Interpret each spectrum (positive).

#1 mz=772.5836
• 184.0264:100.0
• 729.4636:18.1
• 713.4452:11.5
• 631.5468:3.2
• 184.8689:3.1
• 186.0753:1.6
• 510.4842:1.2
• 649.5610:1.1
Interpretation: Tentative composition C43H83NO8P+. Much of the strong signal is not assigned to this ion. Observed at 20.3 min.

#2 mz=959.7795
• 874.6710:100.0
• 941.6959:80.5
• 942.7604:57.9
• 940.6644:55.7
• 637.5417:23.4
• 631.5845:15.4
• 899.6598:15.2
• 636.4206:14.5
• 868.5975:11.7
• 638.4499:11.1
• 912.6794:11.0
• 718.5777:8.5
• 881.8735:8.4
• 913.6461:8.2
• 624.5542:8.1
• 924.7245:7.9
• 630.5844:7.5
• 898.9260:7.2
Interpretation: Tentative composition C61H103N2O6+. Another ion of the same compound would help confirm this. Observed at 26.2 min.

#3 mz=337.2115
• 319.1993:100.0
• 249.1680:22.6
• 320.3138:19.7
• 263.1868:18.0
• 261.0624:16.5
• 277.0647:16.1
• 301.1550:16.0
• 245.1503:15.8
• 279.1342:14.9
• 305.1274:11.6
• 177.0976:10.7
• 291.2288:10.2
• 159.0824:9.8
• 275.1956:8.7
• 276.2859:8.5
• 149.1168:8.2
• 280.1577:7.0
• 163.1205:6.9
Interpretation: Tentative composition C18H29N2O4+. Observed at 31.3 min.

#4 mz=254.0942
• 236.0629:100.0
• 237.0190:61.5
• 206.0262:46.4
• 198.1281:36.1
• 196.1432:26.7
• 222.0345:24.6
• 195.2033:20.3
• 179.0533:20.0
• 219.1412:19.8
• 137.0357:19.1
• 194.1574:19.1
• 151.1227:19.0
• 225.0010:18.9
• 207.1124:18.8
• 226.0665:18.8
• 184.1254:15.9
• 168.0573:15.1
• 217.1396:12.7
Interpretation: Tentative composition C13H17ClNO2+. Another ion of the same compound would help confirm this. Much of the strong signal is not assigned to this ion. Observed at 3.2 min.

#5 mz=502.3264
• 443.2536:100.0 C21H41NaO6P+ loss of C3H9N
• 104.1070:32.7 C5H14NO+
• 459.2489:21.9
• 502.3281:17.4 C24H50NNaO6P+ (precursor)
• 441.2390:2.6
• 339.2899:1.9
• 146.9821:1.1
• 399.2277:1.0
Interpretation: Probably LPC O-16:1, C24H50NO6P, as [M+Na]+. (p = 0.83). Observed at 8.2 min.

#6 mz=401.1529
• 178.0323:100.0 C9H8NOS+
• 401.1533:26.5 C21H25N2O4S+ (precursor)
• 356.0958:19.1 C19H18NO4S+ loss of C2H7N
• 296.0744:10.6 C17H14NO2S+ loss of C4H11NO2
• 298.0900:3.8
• 192.0481:3.2
• 123.0442:1.6
• 341.1323:1.2
• 223.0904:1.1
Interpretation: Tentatively CC(=O)OC1C(=O)N(CCN(C)C)c2ccccc2SC1c1ccc(O)cc1 (C21H24N2O4S, [M+H]+). (p = 0.55). Observed at 3.1 min.
Chance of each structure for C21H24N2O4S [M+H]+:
  CC(=O)OC1C(=O)N(CCN(C)C)c2ccccc2SC1c1ccc(O)cc1 0.55
  N-Desmethyl Diltiazem, CNCCN1C(=O)C(OC(C)=O)C(c2ccc(OC)cc2)Sc2ccccc21 0.13
  none of these 0.32

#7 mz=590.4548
• 104.1070:100.0 C5H14NO+
• 590.4554:64.5 C32H65NO6P+ (precursor)
• 184.0737:22.6 C5H15NO4P+
• 125.0000:3.9
• 133.0862:2.0
• 291.2322:1.8
• 247.2056:1.1
Interpretation: Tentatively the lipid LPC O-24:2 (C32H64NO6P, [M+H]+). (p = 0.67). Observed at 12.8 min.

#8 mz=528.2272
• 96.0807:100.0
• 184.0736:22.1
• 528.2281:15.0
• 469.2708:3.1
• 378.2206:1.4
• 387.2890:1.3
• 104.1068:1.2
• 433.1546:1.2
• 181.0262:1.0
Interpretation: Low-mass fragments fit 96.0807 C6H10N+. Observed at 7.4 min.

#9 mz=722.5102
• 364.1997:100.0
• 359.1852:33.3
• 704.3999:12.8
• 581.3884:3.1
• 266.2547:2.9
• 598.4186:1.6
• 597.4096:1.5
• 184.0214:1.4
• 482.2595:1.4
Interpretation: Ion formula C41H73NO7P+; adduct and structure open. A better scan would help confirm this. Observed at 18.9 min.

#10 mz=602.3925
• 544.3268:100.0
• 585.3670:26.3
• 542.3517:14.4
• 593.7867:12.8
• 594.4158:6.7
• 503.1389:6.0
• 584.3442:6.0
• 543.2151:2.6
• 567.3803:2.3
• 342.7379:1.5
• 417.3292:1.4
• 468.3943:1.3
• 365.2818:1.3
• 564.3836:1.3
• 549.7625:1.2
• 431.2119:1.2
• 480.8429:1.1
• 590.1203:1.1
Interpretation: Losses from the precursor: NH3 to 585.3670. Tentative formulas, best first: C31H57ClN3O6+ (47% of fragment height). Observed at 6.9 min.

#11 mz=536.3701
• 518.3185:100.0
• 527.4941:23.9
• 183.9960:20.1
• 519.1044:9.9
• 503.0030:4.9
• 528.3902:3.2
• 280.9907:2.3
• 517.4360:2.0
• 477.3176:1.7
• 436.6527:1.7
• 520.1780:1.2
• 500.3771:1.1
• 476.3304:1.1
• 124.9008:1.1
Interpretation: Ion formula C27H55NO7P+; adduct and structure open. A better scan would help confirm this. Much of the strong signal is not assigned to this ion. Observed at 8.6 min.

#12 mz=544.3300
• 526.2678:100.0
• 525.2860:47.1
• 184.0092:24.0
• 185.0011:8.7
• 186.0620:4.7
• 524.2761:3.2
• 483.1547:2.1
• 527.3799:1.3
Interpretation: Ion formula C28H49NO7P+; adduct and structure open. What was isolated is the M+2 isotope of that ion. Observed at 6.1 min.

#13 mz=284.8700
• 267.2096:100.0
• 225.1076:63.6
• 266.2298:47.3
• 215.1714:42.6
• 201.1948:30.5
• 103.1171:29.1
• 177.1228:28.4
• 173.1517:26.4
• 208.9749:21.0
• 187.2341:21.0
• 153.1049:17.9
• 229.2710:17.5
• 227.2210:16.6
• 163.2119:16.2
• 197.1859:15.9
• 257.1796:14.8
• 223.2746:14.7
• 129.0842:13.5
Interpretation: Likely inorganic or metal-containing ion. A better scan would help confirm this. (p = 0.78). Observed at 11.8 min.

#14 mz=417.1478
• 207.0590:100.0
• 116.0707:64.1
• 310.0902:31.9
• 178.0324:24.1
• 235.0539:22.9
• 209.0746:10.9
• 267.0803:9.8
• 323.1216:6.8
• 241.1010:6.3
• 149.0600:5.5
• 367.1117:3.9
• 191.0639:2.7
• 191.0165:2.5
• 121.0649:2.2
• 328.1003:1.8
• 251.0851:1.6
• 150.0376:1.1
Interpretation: Low-mass fragments fit 116.0707 C5H10NO2+. Tentative formulas, best first: C21H25N2O5S+ (100% of fragment height). Observed at 3.3 min.

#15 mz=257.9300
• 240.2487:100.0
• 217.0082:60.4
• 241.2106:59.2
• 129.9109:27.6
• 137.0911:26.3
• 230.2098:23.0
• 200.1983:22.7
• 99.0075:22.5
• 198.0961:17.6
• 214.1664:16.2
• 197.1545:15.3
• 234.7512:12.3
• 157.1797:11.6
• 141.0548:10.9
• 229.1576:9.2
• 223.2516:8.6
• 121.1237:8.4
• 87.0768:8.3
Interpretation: No confident match or formula. Observed at 0.3 min.

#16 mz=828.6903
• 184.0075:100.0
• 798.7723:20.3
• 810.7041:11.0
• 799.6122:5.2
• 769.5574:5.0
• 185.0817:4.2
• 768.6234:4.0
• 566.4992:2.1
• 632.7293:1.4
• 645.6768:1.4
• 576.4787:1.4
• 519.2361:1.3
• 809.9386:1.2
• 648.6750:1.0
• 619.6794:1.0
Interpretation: Tentative composition C48H94NO9+. Another ion of the same compound would help confirm this. Observed at 24.2 min.

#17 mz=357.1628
• 357.1640:100.0 C20H25N2O2S+ (precursor)
• 325.1375:17.0 C19H21N2OS+ loss of CH4O
• 102.0550:11.9 C4H8NO2+
• 251.0854:10.1 C12H15N2O2S+ loss of C8H10
• 191.0643:7.7 C10H11N2S+ loss of C10H14O2
• 219.0594:7.2 C11H11N2OS+ loss of C9H14O
• 220.1213:4.0 C12H16N2O2+•
• 149.0298:2.5 C8H7NS+•
• 219.1135:1.8 C12H15N2O2+ loss of C8H10S
• 314.1218:1.7 C18H20NO2S+ loss of C2H5N
• 150.0376:1.5 C8H8NS+
• 176.0534:1.3 C10H10NS+ loss of C10H15NO2
• 256.1160:0.8 C16H18NS+ loss of C4H7NO2
• 128.0710:0.6
• 164.0531:0.5
Interpretation: Ion C20H25N2O2S+, likely [M+H]+ of C20H24N2O2S; structure open. (p = 0.84). Observed at 7.2 min.
Chance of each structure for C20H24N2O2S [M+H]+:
  COC(=O)N1CCN(c2ccccc2Sc2ccc(C)cc2C)CC1 0.10
  none of these 0.90

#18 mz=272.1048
• 254.0945:100.0 C13H17ClNO2+ loss of H2O
• 272.1048:49.4 C13H19ClNO3+ (precursor)
• 184.0527:45.6 C9H11ClNO+ loss of C4H8O2
• 200.0289:23.7
• 166.0421:15.3 C9H9ClN+ loss of C4H10O3
• 167.0261:7.2 C9H8ClO+ loss of C4H11NO2
• 230.1402:3.6
• 140.9918:3.2
• 186.9127:1.9
• 196.0525:1.7
• 231.9224:1.6
• 182.0371:1.4
• 131.0734:1.3
• 139.0316:1.2
• 206.0728:1.1
Interpretation: Ion C13H19ClNO3+, likely [M+H]+ of C13H18ClNO3; structure open. (p = 0.76). Observed at 3.2 min.
Chance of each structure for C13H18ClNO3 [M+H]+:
  CC(NC(C)(CO)CO)C(=O)c1cccc(Cl)c1 (in silico) 0.11
  CC(NCC(O)C(C)O)C(=O)c1ccc(Cl)cc1 (in silico) 0.03
  none of these 0.86

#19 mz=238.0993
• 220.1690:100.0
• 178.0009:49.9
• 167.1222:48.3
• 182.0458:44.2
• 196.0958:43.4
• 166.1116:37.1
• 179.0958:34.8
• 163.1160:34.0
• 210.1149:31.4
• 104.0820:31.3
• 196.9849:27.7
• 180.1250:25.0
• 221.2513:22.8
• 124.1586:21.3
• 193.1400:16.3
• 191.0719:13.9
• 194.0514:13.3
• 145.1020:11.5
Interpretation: Ion formula C13H17ClNO+; adduct and structure open. Another ion of the same compound would help confirm this. Much of the strong signal is not assigned to this ion. Observed at 3.8 min.

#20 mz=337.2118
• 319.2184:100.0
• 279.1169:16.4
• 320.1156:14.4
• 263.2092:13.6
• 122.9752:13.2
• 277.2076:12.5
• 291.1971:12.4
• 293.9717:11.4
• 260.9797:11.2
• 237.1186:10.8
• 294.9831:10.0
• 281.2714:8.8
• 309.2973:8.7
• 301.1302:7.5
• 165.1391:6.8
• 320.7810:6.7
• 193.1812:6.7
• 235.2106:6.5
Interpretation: Tentative composition C18H29N2O4+. Much of the strong signal is not assigned to this ion. Observed at 33.2 min.

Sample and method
Species: Homo sapiens
Acquired on: LTQ Velos ETD
Material: blood plasma
Method: LC-MS/MS lipidomics, positive mode
Clinical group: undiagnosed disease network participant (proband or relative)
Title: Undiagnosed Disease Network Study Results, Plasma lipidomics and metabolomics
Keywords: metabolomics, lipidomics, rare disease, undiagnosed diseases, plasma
